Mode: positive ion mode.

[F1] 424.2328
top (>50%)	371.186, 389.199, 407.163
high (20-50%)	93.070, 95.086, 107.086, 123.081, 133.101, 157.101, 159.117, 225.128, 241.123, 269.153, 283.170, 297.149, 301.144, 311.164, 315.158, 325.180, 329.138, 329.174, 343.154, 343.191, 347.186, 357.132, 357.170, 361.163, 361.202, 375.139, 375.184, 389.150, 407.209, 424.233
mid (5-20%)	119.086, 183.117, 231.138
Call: Small ions: 159.117 C12H15+, 157.101 C12H13+, 133.101 C10H13+, 123.081 C8H11O+, 119.086 C9H11+, 107.086 C8H11+, 95.086 C7H11+, 93.070 C7H9+. RT = 7.7 min

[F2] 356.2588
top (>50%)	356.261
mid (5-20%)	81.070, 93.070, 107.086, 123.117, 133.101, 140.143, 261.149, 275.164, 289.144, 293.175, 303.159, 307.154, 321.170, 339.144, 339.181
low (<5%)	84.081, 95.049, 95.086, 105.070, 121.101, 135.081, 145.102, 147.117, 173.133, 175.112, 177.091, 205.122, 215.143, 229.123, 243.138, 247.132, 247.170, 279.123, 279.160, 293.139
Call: Small ions: 173.133 C13H17+, 147.117 C11H15+, 145.102 C11H13+, 140.143 C9H18N+, 135.081 C9H11O+, 133.101 C10H13+, 123.117 C9H15+, 121.101 C9H13+, 107.086 C8H11+, 105.070 C8H9+, 95.086 C7H11+, 95.049 C6H7O+, 93.070 C7H9+, 84.081 C5H10N+, 81.070 C6H9+. RT = 7.6 min

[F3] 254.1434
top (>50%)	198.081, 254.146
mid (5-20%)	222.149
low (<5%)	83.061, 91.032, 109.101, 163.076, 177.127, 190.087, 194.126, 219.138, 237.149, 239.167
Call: Unassigned. RT = 7.7 min

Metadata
Source given for the study: environmental samples
MS platform: Q Exactive
Study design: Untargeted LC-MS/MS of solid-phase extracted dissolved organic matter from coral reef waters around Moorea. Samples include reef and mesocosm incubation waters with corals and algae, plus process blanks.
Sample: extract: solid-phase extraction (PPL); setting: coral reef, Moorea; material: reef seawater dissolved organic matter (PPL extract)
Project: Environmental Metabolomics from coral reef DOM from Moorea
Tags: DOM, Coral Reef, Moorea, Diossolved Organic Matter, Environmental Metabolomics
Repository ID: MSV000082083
